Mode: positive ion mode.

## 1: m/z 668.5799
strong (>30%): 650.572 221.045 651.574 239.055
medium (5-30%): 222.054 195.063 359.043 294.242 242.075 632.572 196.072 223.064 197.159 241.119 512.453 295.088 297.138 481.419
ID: Best ion formula, uncertain: C40H78NO6+. A better scan would help confirm this. It comes off at 657 s.

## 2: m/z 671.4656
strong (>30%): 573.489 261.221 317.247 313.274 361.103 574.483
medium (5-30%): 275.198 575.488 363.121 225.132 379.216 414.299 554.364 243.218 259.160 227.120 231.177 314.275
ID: Likely the lipid PA 34:3 (C37H67O8P, [M+H]+). It comes off at 599 s.

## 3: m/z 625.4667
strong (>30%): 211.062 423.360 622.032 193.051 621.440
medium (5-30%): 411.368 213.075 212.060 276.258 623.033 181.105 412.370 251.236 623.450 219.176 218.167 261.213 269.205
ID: Best ion formula, uncertain: C36H65O8+. Another ion of the same compound would help confirm this. Much of the strong signal is not assigned to this ion. It comes off at 624 s.

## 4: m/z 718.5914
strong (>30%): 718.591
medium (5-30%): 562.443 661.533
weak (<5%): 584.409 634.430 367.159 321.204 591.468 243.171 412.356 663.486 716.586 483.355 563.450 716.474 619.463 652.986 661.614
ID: Best ion formula, uncertain: C42H81NNaO6+. Another ion of the same compound would help confirm this. It comes off at 698 s.

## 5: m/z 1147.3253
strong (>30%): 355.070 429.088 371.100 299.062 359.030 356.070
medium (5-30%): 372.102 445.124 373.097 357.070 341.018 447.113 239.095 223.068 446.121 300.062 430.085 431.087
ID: Reads as siloxane background ion. Confidence 0.95. It comes off at 669 s.

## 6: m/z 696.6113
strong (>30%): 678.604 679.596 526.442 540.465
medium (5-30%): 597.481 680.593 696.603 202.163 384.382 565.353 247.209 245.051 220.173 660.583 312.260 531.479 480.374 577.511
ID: Best ion formula, uncertain: C42H82NO6+. It comes off at 700 s.

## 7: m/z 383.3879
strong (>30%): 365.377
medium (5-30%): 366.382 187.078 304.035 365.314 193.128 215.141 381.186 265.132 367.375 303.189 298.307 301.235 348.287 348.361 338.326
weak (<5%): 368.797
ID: C25H51O2+; most likely C25H50O2 as [M+H]+. No structure assigned. Confidence 0.73. It comes off at 615 s.
Annotated peaks: 365.377 = C25H49O+ loss of H2O
Structure candidates for C25H50O2 [M+H]+, most likely first: Pentacosanoic acid, CCCCCCCCCCCCCCCCCCCCCCCCC(=O)O: 0.17; other: 0.83

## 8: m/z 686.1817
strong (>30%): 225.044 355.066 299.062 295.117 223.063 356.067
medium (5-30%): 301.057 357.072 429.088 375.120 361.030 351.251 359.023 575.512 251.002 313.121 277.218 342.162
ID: Reads as siloxane background ion. A better scan would help confirm this. Confidence 0.93. It comes off at 617 s.

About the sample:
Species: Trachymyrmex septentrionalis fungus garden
Acquired on: maXis
Method: C18 reversed phase, ESI, maXis Q-TOF
Material: fungus garden
Extract: dichloromethane/methanol
Project: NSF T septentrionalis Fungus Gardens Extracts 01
